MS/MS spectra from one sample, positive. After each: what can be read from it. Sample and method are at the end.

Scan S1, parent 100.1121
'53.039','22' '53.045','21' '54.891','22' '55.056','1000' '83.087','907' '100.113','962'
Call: Ion formula C6H14N+; adduct and structure open. Retention time: 2.9 min.

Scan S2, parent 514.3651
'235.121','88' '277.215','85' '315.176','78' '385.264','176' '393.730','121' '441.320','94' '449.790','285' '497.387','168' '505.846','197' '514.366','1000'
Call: Unassigned. Retention time: 2.9 min.

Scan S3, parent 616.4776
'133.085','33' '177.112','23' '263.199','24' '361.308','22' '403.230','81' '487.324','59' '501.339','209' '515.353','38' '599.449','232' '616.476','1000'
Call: C34H66NO8+; most likely C34H62O8 as [M+NH4]+. No structure assigned. Likely class: Benzene and substituted derivatives. Retention time: 2.9 min.
Peak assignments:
  616.476 = precursor
  599.449 = C34H63O8+ (NH3 lost)
  515.353 = C28H51O8+
  501.339 = C27H49O8+
  487.324 = C26H47O8+
  403.230 = C20H35O8+
  263.199 = C17H27O2+

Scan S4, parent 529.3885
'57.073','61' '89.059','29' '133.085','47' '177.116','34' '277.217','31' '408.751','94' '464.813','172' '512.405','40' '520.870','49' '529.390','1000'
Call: By mass alone: 89.059 C4H9O2+. Often a marker: 89.059 (polyethylene glycol unit); isomers are possible. Retention time: 2.9 min.

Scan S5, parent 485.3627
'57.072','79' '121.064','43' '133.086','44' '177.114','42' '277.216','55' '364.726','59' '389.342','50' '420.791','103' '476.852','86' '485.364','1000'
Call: Unknown. Retention time: 3.0 min.

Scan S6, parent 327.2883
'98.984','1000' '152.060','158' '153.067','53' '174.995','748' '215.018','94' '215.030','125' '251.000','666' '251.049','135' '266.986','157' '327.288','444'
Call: Best ion formula, uncertain: C20H39O3+. This ion alone may not settle the call. Retention time: 3.1 min.

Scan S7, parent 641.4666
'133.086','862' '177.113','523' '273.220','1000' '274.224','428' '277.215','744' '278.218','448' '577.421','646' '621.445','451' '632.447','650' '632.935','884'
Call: By mass alone: 133.086 C6H13O3+. Often a marker: 133.086 (polyethylene glycol unit); isomers are possible. Retention time: 3.1 min.

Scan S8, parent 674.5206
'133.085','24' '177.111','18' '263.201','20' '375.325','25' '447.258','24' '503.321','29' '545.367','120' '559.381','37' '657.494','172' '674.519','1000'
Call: C37H72NO9+; most likely C37H68O9 as [M+NH4]+. No structure assigned. Likely class: Benzene and substituted derivatives. Retention time: 3.1 min.
Peak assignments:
  674.519 = precursor
  657.494 = C37H69O9+ (NH3 lost)
  559.381 = C30H55O9+
  545.367 = C29H53O9+
  503.321 = C26H47O9+
  447.258 = C22H39O9+
  263.201 = C17H27O2+

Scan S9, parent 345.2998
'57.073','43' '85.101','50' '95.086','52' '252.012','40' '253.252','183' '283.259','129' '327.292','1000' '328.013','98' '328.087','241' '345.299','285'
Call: Ion formula C20H41O4+; adduct and structure open. Retention time: 3.1 min.

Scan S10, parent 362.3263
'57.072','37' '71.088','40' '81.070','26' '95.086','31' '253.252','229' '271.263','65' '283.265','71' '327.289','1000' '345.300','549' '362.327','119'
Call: Likely the lipid MG 17:0 (C20H40O4, [M+NH4]+). Retention time: 3.1 min.
Peak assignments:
  362.327 = precursor
  345.300 = C20H41O4+ (NH3 lost)
  327.289 = C20H39O3+ (H2O + NH3 lost)
  271.263 = C17H35O2+ (C3H9NO2 lost)
  253.252 = C17H33O+

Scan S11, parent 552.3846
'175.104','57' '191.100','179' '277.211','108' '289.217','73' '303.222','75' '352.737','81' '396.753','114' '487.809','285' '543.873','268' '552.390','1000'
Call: Best ion formula, uncertain: C29H55NNaO7+. This ion alone may not settle the call. Retention time: 3.1 min.

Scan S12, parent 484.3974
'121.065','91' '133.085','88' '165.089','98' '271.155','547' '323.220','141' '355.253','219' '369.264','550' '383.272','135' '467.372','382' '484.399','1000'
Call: C28H54NO5+; most likely C28H50O5 as [M+NH4]+. No structure assigned. Likely class: Benzene and substituted derivatives. Retention time: 3.2 min.
Peak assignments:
  484.399 = precursor
  467.372 = C28H51O5+ (NH3 lost)
  369.264 = C21H37O5+
  271.155 = C14H23O5+
  121.065 = C8H9O+

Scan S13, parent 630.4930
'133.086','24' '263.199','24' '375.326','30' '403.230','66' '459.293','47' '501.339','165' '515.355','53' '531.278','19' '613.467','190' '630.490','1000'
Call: C35H68NO8+; most likely C35H64O8 as [M+NH4]+. No structure assigned. Retention time: 3.2 min.
Peak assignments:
  630.490 = precursor
  613.467 = C35H65O8+ (NH3 lost)
  515.355 = C28H51O8+
  501.339 = C27H49O8+
  459.293 = C24H43O8+
  403.230 = C20H35O8+
  263.199 = C17H27O2+

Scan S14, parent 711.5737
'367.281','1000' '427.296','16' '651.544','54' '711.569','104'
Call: Likely the lipid MG 17:0 (C20H40O4, [2M+Na]+). This ion alone may not settle the call. Retention time: 3.2 min.

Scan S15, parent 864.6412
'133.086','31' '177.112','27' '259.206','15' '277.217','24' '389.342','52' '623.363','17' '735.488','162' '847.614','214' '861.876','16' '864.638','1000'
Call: C46H90NO13+; most likely C46H86O13 as [M+NH4]+. No structure assigned. Retention time: 3.2 min.
Peak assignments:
  864.638 = precursor
  847.614 = C46H87O13+ (NH3 lost)
  735.488 = C38H71O13+
  623.363 = C30H55O13+
  389.342 = C26H45O2+
  277.217 = C18H29O2+
  259.206 = C18H27O+
Chance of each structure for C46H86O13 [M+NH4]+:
  CC(C)(C)CC(C)(C)c1ccc(OCCOCCOCCOCCOCCOCCOCCOCCOCCOCCOCCOCCO)c(C(C)(C)CC(C)(C)C)c1 (in silico) 0.19
  none of these 0.81

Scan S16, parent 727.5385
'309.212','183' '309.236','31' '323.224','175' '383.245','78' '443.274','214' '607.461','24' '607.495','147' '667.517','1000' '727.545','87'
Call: Ranked ion formulas (unconfirmed): C40H76N2O7P+ 0.18. Mass differences fit C2H4O2 to 667.517. Retention time: 3.2 min.

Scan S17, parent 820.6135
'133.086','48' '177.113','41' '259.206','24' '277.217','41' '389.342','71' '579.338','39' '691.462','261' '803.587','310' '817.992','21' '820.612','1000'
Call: C44H86NO12+; most likely C44H82O12 as [M+NH4]+. No structure assigned. Retention time: 3.2 min.
Peak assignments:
  820.612 = precursor
  803.587 = C44H83O12+ (NH3 lost)
  691.462 = C36H67O12+
  579.338 = C28H51O12+
  389.342 = C26H45O2+
  277.217 = C18H29O2+
  259.206 = C18H27O+
Chance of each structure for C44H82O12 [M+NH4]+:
  CC(C)(C)CC(C)(C)c1ccc(OCCOCCOCCOCCOCCOCCOCCOCCOCCOCCOCCO)c(C(C)(C)CC(C)(C)C)c1 (in silico) 0.15
  none of these 0.85

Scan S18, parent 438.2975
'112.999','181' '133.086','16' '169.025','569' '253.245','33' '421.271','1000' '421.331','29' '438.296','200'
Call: Ranked ion formulas (unconfirmed): C21H45NO6P+ 0.52. Under C21H45NO6P+: main product ions: 421.271 C21H42O6P+, 169.025 C4H10O5P+, 112.999 CH6O4P+. Mass differences fit NH3 to 421.271. Retention time: 3.2 min.

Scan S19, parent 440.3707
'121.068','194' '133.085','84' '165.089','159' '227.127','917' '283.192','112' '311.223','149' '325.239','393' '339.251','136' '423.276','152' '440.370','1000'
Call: Ranked ion formulas (unconfirmed): C26H50NO4+ 0.39. Retention time: 3.2 min.

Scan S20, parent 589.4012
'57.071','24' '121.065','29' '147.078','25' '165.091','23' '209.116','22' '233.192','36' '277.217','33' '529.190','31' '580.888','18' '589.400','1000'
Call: By mass alone: 57.071 C4H9+. Retention time: 3.2 min.

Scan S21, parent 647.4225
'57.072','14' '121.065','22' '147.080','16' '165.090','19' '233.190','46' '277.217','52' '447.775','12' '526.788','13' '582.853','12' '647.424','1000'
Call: Ranked ion formulas (unconfirmed): C30H63O14+ 0.60. If right, neutral C30H62O14, [M+H]+. Under C30H63O14+: peaks explained: 277.217 C18H29O2+, 233.190 C16H25O+, 165.090 C10H13O2+, 147.080 C10H11O+, 121.065 C8H9O+. Retention time: 3.3 min.

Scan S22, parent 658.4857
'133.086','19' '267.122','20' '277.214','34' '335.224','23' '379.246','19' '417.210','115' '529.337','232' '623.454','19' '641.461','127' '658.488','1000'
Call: C36H68NO9+; most likely C36H64O9 as [M+NH4]+. No structure assigned. Retention time: 3.3 min.
Peak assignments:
  658.488 = precursor
  641.461 = C36H65O9+ (NH3 lost)
  623.454 = C36H63O8+ (H2O + NH3 lost)
  529.337 = C28H49O9+
  417.210 = C20H33O9+
  277.214 = C18H29O2+
  267.122 = C14H19O5+

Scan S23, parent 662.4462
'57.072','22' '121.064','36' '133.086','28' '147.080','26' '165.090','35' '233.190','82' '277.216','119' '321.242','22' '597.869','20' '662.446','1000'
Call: C34H64NO11+; most likely C34H60O11 as [M+NH4]+. No structure assigned. Retention time: 3.3 min.
Peak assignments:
  662.446 = precursor
  321.242 = C20H33O3+
  277.216 = C18H29O2+
  233.190 = C16H25O+
  165.090 = C10H13O2+
  147.080 = C10H11O+
  133.086 = C6H13O3+
  121.064 = C8H9O+
Chance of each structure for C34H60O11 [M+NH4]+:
  CCCCCCCCc1ccc(OCCOCCOCCOCCOCCOCCOCCOCCOCCC(=O)OC)cc1 0.41
  CCCCCCCCc1ccc(OCCOCCOCCOCCOCCOCCOCCOCCOCCOC(C)=O)cc1 0.08
  CCCCCCCCc1ccc(OCCOCCOCCOCCOCCOCCOCCOCCOCCOCC=O)cc1 0.04
  COC(=O)CCOCCOCCOCCOCCOCCOCCOCCOCCOc1ccc(C(C)(C)CC(C)(C)C)cc1 (in silico) 0.03
  none of these 0.44

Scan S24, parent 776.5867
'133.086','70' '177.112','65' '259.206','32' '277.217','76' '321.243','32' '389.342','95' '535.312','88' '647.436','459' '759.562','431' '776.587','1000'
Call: Best ion formula, uncertain: C42H82NO11+. Retention time: 3.3 min.
Peak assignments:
  776.587 = precursor
  759.562 = C42H79O11+ (NH3 lost)
  647.436 = C34H63O11+
  535.312 = C26H47O11+
  389.342 = C26H45O2+
  321.243 = C20H33O3+
  277.217 = C18H29O2+
  259.206 = C18H27O+
Chance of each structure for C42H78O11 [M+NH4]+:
  CC(C)(C)CC(C)(C)c1ccc(OCCOCCOCCOCCOCCOCCOCCOCCOCCOCCO)c(C(C)(C)CC(C)(C)C)c1 (in silico) 0.17
  none of these 0.83

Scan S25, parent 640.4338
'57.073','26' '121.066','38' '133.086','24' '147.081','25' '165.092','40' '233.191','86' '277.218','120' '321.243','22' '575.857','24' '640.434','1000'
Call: By mass alone: 121.066 C8H9O+. Retention time: 3.3 min.

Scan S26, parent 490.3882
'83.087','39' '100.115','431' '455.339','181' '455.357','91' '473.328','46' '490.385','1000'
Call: Best ion formula, uncertain: C30H52NO4+. A better scan would help confirm this. Retention time: 3.4 min.

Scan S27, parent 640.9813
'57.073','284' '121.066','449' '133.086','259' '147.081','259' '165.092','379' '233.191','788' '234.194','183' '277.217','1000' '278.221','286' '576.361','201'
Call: By mass alone: 121.066 C8H9O+. Retention time: 3.4 min.

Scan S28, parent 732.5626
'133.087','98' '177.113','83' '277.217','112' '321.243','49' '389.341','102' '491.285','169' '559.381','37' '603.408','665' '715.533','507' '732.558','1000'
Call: Tentatively CC(C)(C)CC(C)(C)c1ccc(OCCOCCOCCOCCOCCOCCOCCOCCOCCO)c(C(C)(C)CC(C)(C)C)c1 (C40H74O10, [M+NH4]+). Likely class: Benzene and substituted derivatives. Retention time: 3.4 min.
Peak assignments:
  732.558 = precursor
  715.533 = C40H75O10+ (NH3 lost)
  603.408 = C32H59O10+
  559.381 = C30H55O9+
  491.285 = C24H43O10+
  389.341 = C26H45O2+
  321.243 = C20H33O3+
  277.217 = C18H29O2+
Chance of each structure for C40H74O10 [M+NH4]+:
  CC(C)(C)CC(C)(C)c1ccc(OCCOCCOCCOCCOCCOCCOCCOCCOCCO)c(C(C)(C)CC(C)(C)C)c1 0.68
  none of these 0.32

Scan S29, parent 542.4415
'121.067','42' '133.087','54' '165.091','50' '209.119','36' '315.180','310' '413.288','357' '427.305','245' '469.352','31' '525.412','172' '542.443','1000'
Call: Best ion formula, uncertain: C31H60NO6+. Retention time: 3.4 min.
Peak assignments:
  542.443 = precursor
  525.412 = C31H57O6+ (NH3 lost)
  469.352 = C27H49O6+ (C4H11N lost)
  427.305 = C24H43O6+
  413.288 = C23H41O6+
  315.180 = C16H27O6+
  209.119 = C12H17O3+
  165.091 = C10H13O2+

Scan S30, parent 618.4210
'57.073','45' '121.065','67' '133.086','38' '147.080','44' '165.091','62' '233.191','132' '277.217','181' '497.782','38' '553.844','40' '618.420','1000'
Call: C32H60NO10+; most likely C32H56O10 as [M+NH4]+. No structure assigned. Retention time: 3.4 min.
Peak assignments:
  618.420 = precursor
  277.217 = C18H29O2+
  233.191 = C16H25O+
  165.091 = C10H13O2+
  147.080 = C10H11O+
  133.086 = C6H13O3+
  121.065 = C8H9O+
Chance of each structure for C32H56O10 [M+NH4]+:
  CCCCCCCCc1ccc(OCCOCCOCCOCCOCCOCCOCCOCCC(=O)OC)cc1 0.30
  COC(=O)CCOCCOCCOCCOCCOCCOCCOCCOc1ccc(C(C)(C)CC(C)(C)C)cc1 (in silico) 0.06
  CCCCCCCCc1ccc(OCCOCCOCCOCCOCCOCCOCCOCCOC(C)=O)cc1 0.06
  none of these 0.58

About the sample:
Organism or sample type: Rattus norvegicus
Material: isolated skeletal muscle mitochondria (gastrocnemius)
Method: positive mode
Strain: high capacity runner (HCR)
Treatment: rest (no exercise)
Study: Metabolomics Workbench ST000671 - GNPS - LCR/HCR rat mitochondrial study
